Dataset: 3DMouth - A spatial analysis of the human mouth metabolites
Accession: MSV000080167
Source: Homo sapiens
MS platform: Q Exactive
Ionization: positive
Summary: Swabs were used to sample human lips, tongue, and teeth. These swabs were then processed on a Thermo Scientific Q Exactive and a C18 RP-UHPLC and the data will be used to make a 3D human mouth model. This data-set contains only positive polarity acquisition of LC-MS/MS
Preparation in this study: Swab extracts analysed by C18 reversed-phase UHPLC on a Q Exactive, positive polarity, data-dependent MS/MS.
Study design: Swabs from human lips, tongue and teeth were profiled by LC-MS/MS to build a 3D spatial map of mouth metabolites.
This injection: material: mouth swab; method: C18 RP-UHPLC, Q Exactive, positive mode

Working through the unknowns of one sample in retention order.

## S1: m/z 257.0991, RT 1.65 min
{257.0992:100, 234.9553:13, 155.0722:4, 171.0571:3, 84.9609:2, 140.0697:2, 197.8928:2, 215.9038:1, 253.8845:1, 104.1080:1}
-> The ion is C10H18NaO6+. Another ion of the same compound would help confirm this.

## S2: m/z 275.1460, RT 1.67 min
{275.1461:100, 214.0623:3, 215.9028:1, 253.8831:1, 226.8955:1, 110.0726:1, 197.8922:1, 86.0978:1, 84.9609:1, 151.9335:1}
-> Small ions: 86.0978 C5H12N+. Commonly read as 86.0978 (leucine or isoleucine immonium), though other structures fit.

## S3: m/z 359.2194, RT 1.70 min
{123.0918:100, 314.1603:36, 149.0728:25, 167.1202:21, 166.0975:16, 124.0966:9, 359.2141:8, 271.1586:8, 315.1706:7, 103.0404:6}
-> Ion formula probably C18H27N6O2+.
Peak formulas, by exact mass: 314.1603 C16H20N5O2+ loss of C2H7N; 166.0975 C8H12N3O+; 123.0918 C7H11N2+

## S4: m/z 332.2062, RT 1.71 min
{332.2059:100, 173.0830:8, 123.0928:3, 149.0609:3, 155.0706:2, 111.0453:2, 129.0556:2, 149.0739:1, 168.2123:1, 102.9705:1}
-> Ion formula probably C16H30NO6+. The call may need more than this one scan.
Peak formulas, by exact mass: 332.2059 C16H30NO6+ precursor; 149.0609 C9H9O2+; 129.0556 C6H9O3+; 111.0453 C6H7O2+

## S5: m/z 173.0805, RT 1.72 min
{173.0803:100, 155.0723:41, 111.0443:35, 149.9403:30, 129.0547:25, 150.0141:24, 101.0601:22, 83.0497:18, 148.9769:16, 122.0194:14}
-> The ion is C8H13O4+. May be an in-source fragment.

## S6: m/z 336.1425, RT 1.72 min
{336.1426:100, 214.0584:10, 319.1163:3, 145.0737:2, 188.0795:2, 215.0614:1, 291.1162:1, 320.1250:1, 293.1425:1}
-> C16H19N5NaO2+; most likely C16H19N5O2 as [M+Na]+. No structure assigned.
Peak formulas, by exact mass: 336.1426 C16H19N5NaO2+ precursor; 319.1163 C16H16N4NaO2+ loss of NH3; 214.0584 C9H9N3NaO2+; 188.0795 C8H11N3NaO+

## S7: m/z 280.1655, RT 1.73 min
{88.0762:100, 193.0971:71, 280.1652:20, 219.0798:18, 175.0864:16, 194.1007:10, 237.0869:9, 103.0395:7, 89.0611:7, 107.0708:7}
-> Ion formula probably C14H22N3O3+.
Peak formulas, by exact mass: 280.1652 C14H22N3O3+ precursor; 193.0971 C10H13N2O2+ loss of C4H9NO; 175.0864 C10H11N2O+; 107.0708 C4H11O3+; 103.0395 C4H7O3+; 88.0762 C4H10NO+

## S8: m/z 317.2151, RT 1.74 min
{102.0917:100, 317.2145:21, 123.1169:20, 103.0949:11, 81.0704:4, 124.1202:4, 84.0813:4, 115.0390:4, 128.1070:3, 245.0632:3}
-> C16H30NO5+; most likely C16H29NO5 as [M+H]+. No structure assigned. The selected precursor is its M+1 isotope peak.

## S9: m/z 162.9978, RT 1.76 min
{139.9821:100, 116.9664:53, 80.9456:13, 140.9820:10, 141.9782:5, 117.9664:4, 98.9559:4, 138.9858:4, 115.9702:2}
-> Reads as inorganic or metal-containing ion.

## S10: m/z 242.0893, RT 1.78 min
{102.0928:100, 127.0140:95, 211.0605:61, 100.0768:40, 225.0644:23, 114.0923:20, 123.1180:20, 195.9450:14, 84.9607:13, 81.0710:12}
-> Tentative formulas, best first: C11H13N3NaO2+ 0.26. Neutral losses: NH3 to 225.0644. Small ions: 100.0768 C5H10NO+, 81.0710 C6H9+.

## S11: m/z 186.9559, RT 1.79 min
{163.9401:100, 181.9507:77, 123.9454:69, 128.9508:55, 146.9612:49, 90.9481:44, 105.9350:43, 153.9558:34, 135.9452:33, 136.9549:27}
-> Reads as inorganic or metal-containing ion.

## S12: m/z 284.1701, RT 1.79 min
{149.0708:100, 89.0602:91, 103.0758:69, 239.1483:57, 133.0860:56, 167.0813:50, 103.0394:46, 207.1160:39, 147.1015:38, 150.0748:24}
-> C11H26NO7+; most likely C11H22O7 as [M+NH4]+. No structure assigned. Class: Carboxylic acids and derivatives.
Peak formulas, by exact mass: 239.1483 C10H23O6+ loss of CH3NO; 147.1015 C7H15O3+; 103.0758 C5H11O2+; 103.0394 C4H7O3+; 89.0602 C4H9O2+

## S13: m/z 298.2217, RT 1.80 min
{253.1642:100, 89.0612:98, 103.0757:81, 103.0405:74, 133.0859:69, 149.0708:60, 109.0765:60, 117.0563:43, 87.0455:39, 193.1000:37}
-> Ion formula probably C13H32NO6+. A better scan would help confirm this.
Peak formulas, by exact mass: 253.1642 C11H25O6+ loss of C2H7N; 117.0563 C5H9O3+; 103.0757 C5H11O2+; 103.0405 C4H7O3+; 89.0612 C4H9O2+; 87.0455 C4H7O2+

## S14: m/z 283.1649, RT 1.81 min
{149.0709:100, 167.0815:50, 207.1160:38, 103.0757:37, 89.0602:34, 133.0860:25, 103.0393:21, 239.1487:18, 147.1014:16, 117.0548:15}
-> Ion formula probably C14H23N2O4+.
Peak formulas, by exact mass: 167.0815 C8H11N2O2+; 149.0709 C8H9N2O+; 147.1014 C7H15O3+; 117.0548 C5H9O3+; 103.0757 C5H11O2+; 103.0393 C4H7O3+

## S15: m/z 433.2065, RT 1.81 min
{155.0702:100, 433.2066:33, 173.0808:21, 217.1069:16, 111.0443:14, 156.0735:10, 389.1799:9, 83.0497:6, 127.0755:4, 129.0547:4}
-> [M+H]+ of C20H32O10; best candidate, uncertain: 1,4,7,14,17,20-hexaoxacyclohexacosane-8,13,21,26-tetrone, O=C1CCCCC(=O)OCCOCCOC(=O)CCCCC(=O)OCCOCCO1. Class: Carboxylic acids and derivatives.
Structure candidates for C20H32O10 [M+H]+, most likely first: 1,4,7,14,17,20-hexaoxacyclohexacosane-8,13,21,26-tetrone, O=C1CCCCC(=O)OCCOCCOC(=O)CCCCC(=O)OCCOCCO1 (67%); none of these (33%)
Peak formulas, by exact mass: 433.2066 C20H33O10+ precursor; 389.1799 C18H29O9+ loss of C2H4O; 217.1069 C10H17O5+; 173.0808 C8H13O4+; 129.0547 C6H9O3+; 127.0755 C7H11O2+; 111.0443 C6H7O2+; 83.0497 C5H7O+

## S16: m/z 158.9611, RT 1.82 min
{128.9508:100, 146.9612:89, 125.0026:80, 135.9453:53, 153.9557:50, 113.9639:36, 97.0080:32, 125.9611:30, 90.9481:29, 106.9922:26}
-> Reads as inorganic or metal-containing ion.

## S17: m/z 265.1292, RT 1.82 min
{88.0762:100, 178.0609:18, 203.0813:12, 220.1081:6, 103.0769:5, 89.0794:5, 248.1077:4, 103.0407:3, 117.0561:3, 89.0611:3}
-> C12H17N4O3+; most likely C12H16N4O3 as [M+H]+. No structure assigned.
Structure candidates for C12H16N4O3 [M+H]+, most likely first: NC(=O)Nc1cccc(NC(=O)N2CCOCC2)c1 (in silico) (10%); NC(=O)Nc1ccc(NC(=O)N2CCOCC2)cc1 (in silico) (3%); none of these (87%)
Peak formulas, by exact mass: 220.1081 C11H14N3O2+ loss of CH3NO; 203.0813 C11H11N2O2+ loss of CH6N2O; 178.0609 C8H8N3O2+ loss of C4H9NO; 103.0769 C5H11O2+; 88.0762 C4H10NO+

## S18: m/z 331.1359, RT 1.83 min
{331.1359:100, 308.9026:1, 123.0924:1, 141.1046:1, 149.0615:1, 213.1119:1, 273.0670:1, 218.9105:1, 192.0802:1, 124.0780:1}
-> The ion is C13H24NaO8+. Another ion of the same compound would help confirm this.

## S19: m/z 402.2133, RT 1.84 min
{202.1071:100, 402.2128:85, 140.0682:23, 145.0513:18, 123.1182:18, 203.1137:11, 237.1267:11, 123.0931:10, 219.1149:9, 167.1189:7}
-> C19H32NO8+; most likely C19H31NO8 as [M+H]+. No structure assigned. Class: Carboxylic acids and derivatives. A better scan would help confirm this.
Structure candidates for C19H31NO8 [M+H]+, most likely first: CC1(C)CC(OC(=O)CCC(=O)O)CC(C)(C)N1CCOC(=O)CCC(=O)O (in silico) (20%); none of these (80%)
Peak formulas, by exact mass: 402.2128 C19H32NO8+ precursor; 237.1267 C17H17O+; 202.1071 C9H16NO4+; 123.1182 C9H15+

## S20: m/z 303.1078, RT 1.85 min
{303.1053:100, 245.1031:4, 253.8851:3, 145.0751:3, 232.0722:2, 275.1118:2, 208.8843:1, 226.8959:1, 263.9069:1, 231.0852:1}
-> Ion formula probably C12H16N4NaO4+. A better scan would help confirm this.
Peak formulas, by exact mass: 303.1053 C12H16N4NaO4+ precursor; 275.1118 C11H16N4NaO3+ loss of CO; 232.0722 C11H10N3O3+ loss of CH6NNaO; 231.0852 C9H12N4NaO2+ loss of C3H4O2

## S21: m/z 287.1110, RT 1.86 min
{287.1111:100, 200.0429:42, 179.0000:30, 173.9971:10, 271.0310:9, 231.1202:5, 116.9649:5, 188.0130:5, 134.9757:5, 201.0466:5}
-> Ion formula probably C12H16N4NaO3+. Another ion of the same compound would help confirm this.

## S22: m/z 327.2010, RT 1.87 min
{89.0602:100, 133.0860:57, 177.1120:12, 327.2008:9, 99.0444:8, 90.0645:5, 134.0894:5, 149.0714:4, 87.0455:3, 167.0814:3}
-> Likely heptaethylene glycol, OCCOCCOCCOCCOCCOCCOCCO (C14H30O8, [M+H]+). Class: Organooxygen compounds.
Structure candidates for C14H30O8 [M+H]+, most likely first: heptaethylene glycol, OCCOCCOCCOCCOCCOCCOCCO (71%); none of these (29%)
Peak formulas, by exact mass: 327.2008 C14H31O8+ precursor; 177.1120 C8H17O4+ (piece *CCOCCOCCOCCO); 99.0444 C5H7O2+; 89.0602 C4H9O2+ (piece *CCOCCO)

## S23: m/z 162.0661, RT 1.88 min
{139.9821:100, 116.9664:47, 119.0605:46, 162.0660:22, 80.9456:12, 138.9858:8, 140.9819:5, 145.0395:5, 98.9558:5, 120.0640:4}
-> C8H8N3O+; most likely C8H7N3O as [M+H]+. No structure assigned. Much of the strong signal is not assigned to this ion.

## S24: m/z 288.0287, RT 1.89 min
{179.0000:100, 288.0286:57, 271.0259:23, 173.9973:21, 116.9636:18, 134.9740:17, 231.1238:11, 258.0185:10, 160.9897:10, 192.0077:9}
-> Probably not a sample metabolite as such: iron adduct ion, FeC10H16O6+.

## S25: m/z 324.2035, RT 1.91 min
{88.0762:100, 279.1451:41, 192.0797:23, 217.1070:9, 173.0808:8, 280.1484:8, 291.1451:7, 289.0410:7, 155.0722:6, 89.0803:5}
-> Tentative formulas, best first: C14H30NO7+ 0.21. Neutral losses: C2H7N to 279.1451. Small ions: 88.0762 C4H10NO+.

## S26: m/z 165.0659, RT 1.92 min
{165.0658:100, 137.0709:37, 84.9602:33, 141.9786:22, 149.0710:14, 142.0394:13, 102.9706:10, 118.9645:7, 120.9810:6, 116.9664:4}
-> Ion formula probably C8H9N2O2+.

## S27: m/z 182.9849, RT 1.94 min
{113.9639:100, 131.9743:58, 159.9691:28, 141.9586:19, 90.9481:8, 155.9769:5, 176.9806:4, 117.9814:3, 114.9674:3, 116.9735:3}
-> Reads as inorganic or metal-containing ion.

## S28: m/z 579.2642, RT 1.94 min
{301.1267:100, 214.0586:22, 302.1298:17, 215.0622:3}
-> C26H36N8NaO6+; most likely C13H18N4O3 as [2M+Na]+. No structure assigned. Another ion of the same compound would help confirm this.

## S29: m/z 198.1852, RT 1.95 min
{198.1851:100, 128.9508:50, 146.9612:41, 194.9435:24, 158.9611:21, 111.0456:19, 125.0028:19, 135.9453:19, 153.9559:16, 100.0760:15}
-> Ion formula probably C12H24NO+. A better scan would help confirm this. Much of the strong signal is not assigned to this ion.

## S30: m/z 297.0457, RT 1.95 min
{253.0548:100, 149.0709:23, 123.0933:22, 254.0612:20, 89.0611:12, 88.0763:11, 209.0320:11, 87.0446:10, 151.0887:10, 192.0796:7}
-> Tentative formulas, best first: C12H14N2O3PS+ 0.33. Neutral losses: CO2 to 253.0548. Small ions: 89.0611 C4H9O2+, 88.0763 C4H10NO+, 87.0446 C4H7O2+.

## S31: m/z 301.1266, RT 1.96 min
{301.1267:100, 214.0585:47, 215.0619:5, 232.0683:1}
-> C13H18N4NaO3+; most likely C13H18N4O3 as [M+Na]+. No structure assigned. Another ion of the same compound would help confirm this.
Peak formulas, by exact mass: 301.1267 C13H18N4NaO3+ precursor; 214.0585 C9H9N3NaO2+ loss of C4H9NO

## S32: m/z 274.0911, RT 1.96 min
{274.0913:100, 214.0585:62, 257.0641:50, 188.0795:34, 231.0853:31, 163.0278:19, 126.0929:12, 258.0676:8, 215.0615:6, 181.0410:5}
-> Ion formula probably C10H13N5NaO3+.
Peak formulas, by exact mass: 274.0913 C10H13N5NaO3+ precursor; 257.0641 C10H10N4NaO3+ loss of NH3; 231.0853 C9H12N4NaO2+ loss of HNCO; 214.0585 C9H9N3NaO2+ loss of CH4N2O; 126.0929 C7H12NO+

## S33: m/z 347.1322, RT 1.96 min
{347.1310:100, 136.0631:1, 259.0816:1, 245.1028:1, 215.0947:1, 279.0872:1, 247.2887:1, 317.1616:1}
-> Ion formula probably C14H20N4NaO5+. Another ion of the same compound would help confirm this.

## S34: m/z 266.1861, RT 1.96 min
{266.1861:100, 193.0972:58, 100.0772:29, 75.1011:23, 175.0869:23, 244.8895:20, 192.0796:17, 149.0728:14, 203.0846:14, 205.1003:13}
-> The ion is C14H24N3O2+. A better scan would help confirm this.
